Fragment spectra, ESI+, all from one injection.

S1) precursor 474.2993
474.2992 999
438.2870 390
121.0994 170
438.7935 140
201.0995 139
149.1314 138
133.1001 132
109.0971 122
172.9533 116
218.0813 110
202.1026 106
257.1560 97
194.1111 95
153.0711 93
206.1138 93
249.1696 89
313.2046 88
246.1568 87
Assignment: No annotation. RT 7.1 min.

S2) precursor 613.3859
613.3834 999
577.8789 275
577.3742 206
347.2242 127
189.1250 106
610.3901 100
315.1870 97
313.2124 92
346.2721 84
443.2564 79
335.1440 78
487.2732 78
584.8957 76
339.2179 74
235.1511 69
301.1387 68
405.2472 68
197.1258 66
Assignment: Unknown. RT 7.2 min.

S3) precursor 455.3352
455.3347 999 C24H48NaO6+ (precursor)
115.0361 203 C3H8NaO3+
363.2852 53 C21H40NaO3+ loss of C3H8O3
453.2852 31
131.0011 27
133.1010 24 C10H13+
95.0842 23
344.2109 23
161.1370 22
357.2349 21
135.1177 20 C10H15+
147.1140 20
150.1094 19
430.7509 19
409.2378 17
339.2138 17 C17H32NaO5+
323.2532 16 C18H36NaO3+
199.1299 16 C9H20NaO3+
Assignment: Tentative composition C24H48NaO6+. RT 7.3 min.

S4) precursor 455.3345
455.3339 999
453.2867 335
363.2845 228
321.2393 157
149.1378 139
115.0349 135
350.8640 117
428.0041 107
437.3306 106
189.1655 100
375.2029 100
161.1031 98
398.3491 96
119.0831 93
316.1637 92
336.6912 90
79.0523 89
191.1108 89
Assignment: Tentative composition C24H48NaO6+. This scan alone may not settle the call. RT 7.4 min.

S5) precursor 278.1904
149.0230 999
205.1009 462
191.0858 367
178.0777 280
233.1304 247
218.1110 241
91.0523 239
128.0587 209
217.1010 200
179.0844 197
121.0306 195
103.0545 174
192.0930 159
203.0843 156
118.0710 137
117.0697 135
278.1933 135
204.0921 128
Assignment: Ion formula C20H24N+; adduct and structure open. Much of the strong signal is not assigned to this ion. RT 7.5 min.

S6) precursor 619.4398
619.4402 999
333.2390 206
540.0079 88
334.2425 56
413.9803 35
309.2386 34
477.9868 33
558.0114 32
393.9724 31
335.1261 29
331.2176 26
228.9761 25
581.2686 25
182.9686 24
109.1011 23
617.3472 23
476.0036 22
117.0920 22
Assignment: Fragments with one fitting formula: 117.0920 C6H13O2+, 109.1011 C8H13+. RT 7.6 min.

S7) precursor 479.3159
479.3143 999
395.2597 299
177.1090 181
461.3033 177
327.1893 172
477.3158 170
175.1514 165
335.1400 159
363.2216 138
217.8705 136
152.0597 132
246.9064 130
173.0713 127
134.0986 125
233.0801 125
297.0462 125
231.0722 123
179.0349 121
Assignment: Tentative composition C29H44NaO4+. This scan alone may not settle the call. Much of the strong signal is not assigned to this ion. RT 7.6 min.

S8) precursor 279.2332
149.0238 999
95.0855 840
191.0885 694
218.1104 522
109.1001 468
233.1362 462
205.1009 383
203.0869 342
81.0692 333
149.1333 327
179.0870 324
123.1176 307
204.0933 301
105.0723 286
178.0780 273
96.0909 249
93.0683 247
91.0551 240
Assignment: Ion formula C18H31O2+; adduct and structure open. This scan alone may not settle the call. Much of the strong signal is not assigned to this ion. RT 7.7 min.

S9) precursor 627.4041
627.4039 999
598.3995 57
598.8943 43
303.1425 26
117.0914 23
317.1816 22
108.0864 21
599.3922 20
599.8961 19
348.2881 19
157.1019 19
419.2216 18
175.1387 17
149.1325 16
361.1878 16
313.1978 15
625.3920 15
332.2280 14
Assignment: Fragments with one fitting formula: 157.1019 C12H13+, 149.1325 C11H17+. RT 7.7 min.

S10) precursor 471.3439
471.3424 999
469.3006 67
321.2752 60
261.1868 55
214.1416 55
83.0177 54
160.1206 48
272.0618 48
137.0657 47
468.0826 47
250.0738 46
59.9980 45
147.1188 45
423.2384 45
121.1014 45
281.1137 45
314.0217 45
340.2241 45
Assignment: Tentative composition C30H47O4+. This scan alone may not settle the call. RT 7.8 min.

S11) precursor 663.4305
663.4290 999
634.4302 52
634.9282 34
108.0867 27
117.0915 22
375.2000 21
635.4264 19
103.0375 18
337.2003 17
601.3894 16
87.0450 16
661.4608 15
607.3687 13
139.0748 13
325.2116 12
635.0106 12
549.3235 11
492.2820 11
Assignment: Precursor loses C4H8 to 607.3687. Fragments with one fitting formula: 87.0450 C4H7O2+. RT 8.1 min.

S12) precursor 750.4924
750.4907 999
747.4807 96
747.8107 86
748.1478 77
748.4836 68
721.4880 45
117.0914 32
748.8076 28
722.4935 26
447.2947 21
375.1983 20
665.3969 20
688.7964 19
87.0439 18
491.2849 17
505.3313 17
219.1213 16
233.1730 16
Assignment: Precursor loses CO to 722.4935. Fragments with one fitting formula: 87.0439 C4H7O2+. RT 8.7 min.

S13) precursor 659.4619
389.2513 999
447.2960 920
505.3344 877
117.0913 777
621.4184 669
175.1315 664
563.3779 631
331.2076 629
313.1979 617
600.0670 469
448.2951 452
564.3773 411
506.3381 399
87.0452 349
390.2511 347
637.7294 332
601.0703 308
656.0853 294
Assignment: Fragments with one fitting formula: 87.0452 C4H7O2+. RT 8.7 min.

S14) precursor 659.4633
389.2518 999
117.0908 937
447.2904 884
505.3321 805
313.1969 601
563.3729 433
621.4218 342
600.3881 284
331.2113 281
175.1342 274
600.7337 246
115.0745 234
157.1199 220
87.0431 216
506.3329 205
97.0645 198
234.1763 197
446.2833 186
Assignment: Precursor loses C3H9N to 600.3881. Fragments with one fitting formula: 87.0431 C4H7O2+. RT 8.7 min.

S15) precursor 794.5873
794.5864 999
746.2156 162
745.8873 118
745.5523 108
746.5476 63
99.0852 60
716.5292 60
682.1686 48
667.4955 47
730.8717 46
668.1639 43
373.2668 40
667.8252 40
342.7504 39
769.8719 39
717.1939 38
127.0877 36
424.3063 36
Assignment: Fragments with one fitting formula: 127.0877 C6H11N2O+. RT 10.8 min.

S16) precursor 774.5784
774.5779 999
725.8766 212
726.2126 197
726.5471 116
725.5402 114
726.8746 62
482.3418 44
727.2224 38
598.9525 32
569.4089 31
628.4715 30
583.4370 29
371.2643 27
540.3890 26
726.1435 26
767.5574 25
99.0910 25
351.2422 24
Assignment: Fragments with one fitting formula: 99.0910 C5H11N2+. RT 11.6 min.

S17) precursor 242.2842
242.2846 999 C16H36N+ (precursor)
142.1595 863 C9H20N+
186.2217 561 C12H28N+ loss of C4H8
184.2060 396 C12H26N+ loss of C4H10
100.1112 372 C6H14N+
130.1585 131 C8H20N+
143.1619 111
187.2266 79
128.1422 63 C8H18N+
Assignment: [M]+ of C16H36N, probably Tetrabutylammonium, CCCC[N+](CCCC)(CCCC)CCCC. Class: Organonitrogen compounds. RT 14.0 min.
Possible structures for C16H36N [M]+ (probability): Tetrabutylammonium, CCCC[N+](CCCC)(CCCC)CCCC: 81%; something else: 19%

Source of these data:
Sample origin: Mus musculus
Mass spectrometer: maXis
Method: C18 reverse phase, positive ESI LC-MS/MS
Material: feces
Treatment: pHMO in drinking water
Time: day after treatment: d13
Treatment stage: Post-treatment
Repository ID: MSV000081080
